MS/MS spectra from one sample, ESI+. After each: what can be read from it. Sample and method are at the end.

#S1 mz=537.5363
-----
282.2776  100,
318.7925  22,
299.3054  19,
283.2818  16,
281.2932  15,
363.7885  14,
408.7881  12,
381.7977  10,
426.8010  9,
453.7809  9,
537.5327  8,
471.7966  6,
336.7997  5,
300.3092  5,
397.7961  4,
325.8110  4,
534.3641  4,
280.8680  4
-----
Tentatively N-[2-(hexadecanoylamino)ethyl]hexadecanamide, CCCCCCCCCCCCCCCC(=O)NCCNC(=O)CCCCCCCCCCCCCCC or a related isomer (C34H68N2O2, [M+H]+). Likely class: Fatty Acyls. Elutes at 686 s.
Assigned peaks: 537.5327 C34H69N2O2+ (precursor) | 299.3054 C18H39N2O+ | 282.2776 C18H36NO+ | 281.2932 C18H37N2+
Ranked candidates for C34H68N2O2 [M+H]+: 0.65 N-[2-(hexadecanoylamino)ethyl]hexadecanamide, CCCCCCCCCCCCCCCC(=O)NCCNC(=O)CCCCCCCCCCCCCCC | 0.35 other

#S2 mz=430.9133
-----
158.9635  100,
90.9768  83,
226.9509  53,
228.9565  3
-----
Reads as inorganic or metal-containing ion. Elutes at 729 s.

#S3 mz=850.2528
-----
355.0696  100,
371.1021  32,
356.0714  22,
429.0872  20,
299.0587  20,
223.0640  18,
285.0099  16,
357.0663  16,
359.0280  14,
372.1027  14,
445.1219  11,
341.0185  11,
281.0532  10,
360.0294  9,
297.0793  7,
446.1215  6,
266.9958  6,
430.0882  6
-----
Reads as siloxane background ion. Elutes at 633 s.

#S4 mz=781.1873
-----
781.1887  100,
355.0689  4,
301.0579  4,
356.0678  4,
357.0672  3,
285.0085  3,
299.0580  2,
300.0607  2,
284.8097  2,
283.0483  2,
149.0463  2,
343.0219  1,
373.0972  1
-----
Reads as siloxane background ion. This scan alone may not settle the call. Elutes at 604 s.

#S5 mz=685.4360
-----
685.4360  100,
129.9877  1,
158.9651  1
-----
Composition C42H63NaO4P+; not identified further. This ion alone may not settle the call. Elutes at 686 s.

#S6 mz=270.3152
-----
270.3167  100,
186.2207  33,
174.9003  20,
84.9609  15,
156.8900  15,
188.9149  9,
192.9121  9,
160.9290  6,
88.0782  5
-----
Ion formula probably C18H40N+. Elutes at 733 s.

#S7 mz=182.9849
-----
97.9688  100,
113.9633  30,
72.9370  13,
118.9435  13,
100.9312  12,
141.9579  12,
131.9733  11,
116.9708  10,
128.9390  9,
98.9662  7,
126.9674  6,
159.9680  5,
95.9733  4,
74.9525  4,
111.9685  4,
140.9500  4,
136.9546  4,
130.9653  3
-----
Reads as inorganic or metal-containing ion. Elutes at 742 s.

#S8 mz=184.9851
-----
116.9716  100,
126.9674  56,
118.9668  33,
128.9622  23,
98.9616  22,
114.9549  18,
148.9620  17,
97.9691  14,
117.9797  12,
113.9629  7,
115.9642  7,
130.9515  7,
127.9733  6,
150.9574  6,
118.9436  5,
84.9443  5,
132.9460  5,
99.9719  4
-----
Reads as inorganic or metal-containing ion. Elutes at 732 s.

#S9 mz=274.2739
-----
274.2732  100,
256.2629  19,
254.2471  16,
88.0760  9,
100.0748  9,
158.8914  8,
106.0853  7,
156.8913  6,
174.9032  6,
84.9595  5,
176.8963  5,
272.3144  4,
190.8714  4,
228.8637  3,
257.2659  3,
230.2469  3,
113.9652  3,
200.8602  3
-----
C16H36NO2+; most likely C16H35NO2 as [M+H]+. No structure assigned. Elutes at 733 s.

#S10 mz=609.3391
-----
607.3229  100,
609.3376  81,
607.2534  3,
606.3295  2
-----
Ion formula probably C34H50NaO8+. Elutes at 449 s.

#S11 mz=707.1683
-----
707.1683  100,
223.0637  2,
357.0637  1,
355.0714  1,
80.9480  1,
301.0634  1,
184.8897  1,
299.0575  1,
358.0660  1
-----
Reads as siloxane background ion. Elutes at 575 s.

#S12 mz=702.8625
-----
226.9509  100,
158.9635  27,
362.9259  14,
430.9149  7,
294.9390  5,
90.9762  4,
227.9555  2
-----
Reads as salt cluster ion (C7H14O21P2Na9+). This scan alone may not settle the call. Elutes at 729 s.

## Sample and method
Sample origin: Homo sapiens
Mass spectrometer: maXis
Preparation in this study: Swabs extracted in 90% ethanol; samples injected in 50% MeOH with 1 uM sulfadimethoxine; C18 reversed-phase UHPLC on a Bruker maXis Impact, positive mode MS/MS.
Sample metadata: material: urine; treatment: before probiotic supplement; method: C18 RP-UHPLC, positive, Bruker maXis Impact; clinical group: pregnant
Dataset: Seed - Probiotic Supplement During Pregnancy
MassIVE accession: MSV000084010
